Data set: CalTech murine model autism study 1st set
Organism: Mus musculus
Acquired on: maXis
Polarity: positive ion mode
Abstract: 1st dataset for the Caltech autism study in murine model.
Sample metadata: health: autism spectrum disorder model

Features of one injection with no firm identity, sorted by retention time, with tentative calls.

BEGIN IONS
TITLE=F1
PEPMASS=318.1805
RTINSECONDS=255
316.2127 999
99.0803 275 C6H11O+
86.0946 270 C5H12N+
188.0677 261 C11H10NO2+
205.0965 206 C11H13N2O2+
146.0569 96
189.0763 84
85.0269 83 C4H5O2+
184.1276 75
81.0686 69 C6H9+
END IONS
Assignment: Best ion formula, uncertain: C17H24N3O3+.

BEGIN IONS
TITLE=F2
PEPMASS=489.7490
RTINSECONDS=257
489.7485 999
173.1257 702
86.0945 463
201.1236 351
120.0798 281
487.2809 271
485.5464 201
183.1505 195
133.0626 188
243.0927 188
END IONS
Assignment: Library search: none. No formula scored well. Low-mass fragments fit 120.0798 C8H10N+, 86.0945 C5H12N+. Commonly read as 120.0798 (phenylalanine immonium), 86.0945 (leucine or isoleucine immonium), though other structures fit.

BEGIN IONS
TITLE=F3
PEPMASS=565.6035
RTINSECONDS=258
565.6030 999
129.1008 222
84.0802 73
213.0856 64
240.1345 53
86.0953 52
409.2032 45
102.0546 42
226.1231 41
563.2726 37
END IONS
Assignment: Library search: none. Candidate ion formulas, none certain: C37H77N2O+ (33% of fragment height). Low-mass fragments fit 102.0546 C4H8NO2+, 86.0953 C5H12N+, 84.0802 C5H10N+. Commonly read as 86.0953 (leucine or isoleucine immonium), 84.0802 (lysine or pipecolate immonium), though other structures fit.
